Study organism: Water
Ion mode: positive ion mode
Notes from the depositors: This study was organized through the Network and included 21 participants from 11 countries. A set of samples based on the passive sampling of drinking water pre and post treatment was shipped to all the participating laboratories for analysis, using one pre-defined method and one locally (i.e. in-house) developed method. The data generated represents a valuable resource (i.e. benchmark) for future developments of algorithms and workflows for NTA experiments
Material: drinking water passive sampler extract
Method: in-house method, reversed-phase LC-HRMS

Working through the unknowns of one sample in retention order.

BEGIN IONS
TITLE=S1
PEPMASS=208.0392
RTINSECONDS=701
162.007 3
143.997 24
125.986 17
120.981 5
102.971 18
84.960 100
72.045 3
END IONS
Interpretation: Probably not a sample metabolite as such: calcium adduct ion, CaC7H10N3O2+.

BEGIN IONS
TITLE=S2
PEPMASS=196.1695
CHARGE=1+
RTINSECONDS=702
196.169 100 precursor
95.086 1 C7H11+ (C5H11NO lost)
84.045 2 C4H6NO+ (C8H16 lost)
81.070 1 C6H9+ (C6H13NO lost)
67.055 1 C5H7+ (C7H15NO lost)
55.055 1 C4H7+ (C8H15NO lost)
END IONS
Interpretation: Ion C12H22NO+, likely [M+H]+ of C12H21NO; structure open.

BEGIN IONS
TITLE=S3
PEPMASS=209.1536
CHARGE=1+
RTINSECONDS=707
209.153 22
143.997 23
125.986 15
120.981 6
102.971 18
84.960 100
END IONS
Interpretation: Tentative composition C13H21O2+. This spectrum alone may not be enough to confirm it. Much of the strong signal is not assigned to this ion.

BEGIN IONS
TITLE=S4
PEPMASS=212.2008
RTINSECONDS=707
212.201 100 precursor
194.154 2
184.169 1 C11H22NO+ (C2H4 lost)
170.154 4 C10H20NO+ (C3H6 lost)
167.144 1 C11H19O+ (C2H7N lost)
141.000 2
111.044 2
88.953 5
88.076 6 C4H10NO+ (C9H16 lost)
84.960 2
83.086 3 C6H11+ (C7H15NO lost)
81.070 2 C6H9+ (C7H17NO lost)
72.045 5 C3H6NO+ (C10H20 lost)
69.071 2 C5H9+ (C8H17NO lost)
END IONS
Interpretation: Ion C13H26NO+, likely [M+H]+ of C13H25NO; structure open.

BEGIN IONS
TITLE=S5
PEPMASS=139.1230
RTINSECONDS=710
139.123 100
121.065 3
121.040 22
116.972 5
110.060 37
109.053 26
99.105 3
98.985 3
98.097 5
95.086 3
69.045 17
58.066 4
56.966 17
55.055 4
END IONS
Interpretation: Tentative composition C8H15N2+. This spectrum alone may not be enough to confirm it.

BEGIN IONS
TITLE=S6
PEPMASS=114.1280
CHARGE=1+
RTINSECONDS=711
98.105 6
98.097 13 C6H12N+ (CH4 lost)
89.072 5
74.097 25 C4H12N+ (C3H4 lost)
72.081 5 C4H10N+ (C3H6 lost)
72.045 12
71.086 100 C5H11+ (C2H5N lost)
70.066 76 C4H8N+ (C3H8 lost)
69.071 22 C5H9+ (C2H7N lost)
59.050 8
58.066 6 C3H8N+ (C4H8 lost)
56.058 13
55.055 22 C4H7+ (C3H9N lost)
53.003 14
END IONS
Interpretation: Tentative composition C7H16N+.

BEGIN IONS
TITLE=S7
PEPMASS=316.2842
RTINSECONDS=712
259.169 41
235.170 21
233.153 21
221.153 14
194.126 16
193.122 100
181.122 18
135.117 63 C10H15+ (C8H23NO3 lost)
123.117 18 C9H15+ (C9H23NO3 lost)
109.101 24 C8H13+
107.086 17 C8H11+
93.070 56 C7H9+
81.071 42 C6H9+
69.071 20 C5H9+
END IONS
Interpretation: Ion formula C18H38NO3+; adduct and structure open. This ion alone may not settle the call.

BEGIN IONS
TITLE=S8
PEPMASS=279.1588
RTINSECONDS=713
263.237 5
219.057 9
150.027 10
149.023 100 C8H5O3+ (C8H18O lost)
123.117 7 C9H15+ (C7H8O4 lost)
109.102 10 C8H13+ (C8H10O4 lost)
97.102 6 C7H13+ (C9H10O4 lost)
95.086 12 C7H11+ (C9H12O4 lost)
83.086 10 C6H11+ (C10H12O4 lost)
81.070 15 C6H9+ (C10H14O4 lost)
80.949 7
69.071 8 C5H9+
67.055 9 C5H7+
57.071 18 C4H9+
END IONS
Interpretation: Ion C16H23O4+, likely [M+H]+ of C16H22O4; structure open. Class: Benzene and substituted derivatives.
Structure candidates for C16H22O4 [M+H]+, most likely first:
- Dibutyl phthalate, CCCCOC(=O)c1ccccc1C(=O)OCCCC: 30%
- Diisobutyl phthalate, CC(C)COC(=O)c1ccccc1C(=O)OCC(C)C: 6%
- something else: 64%
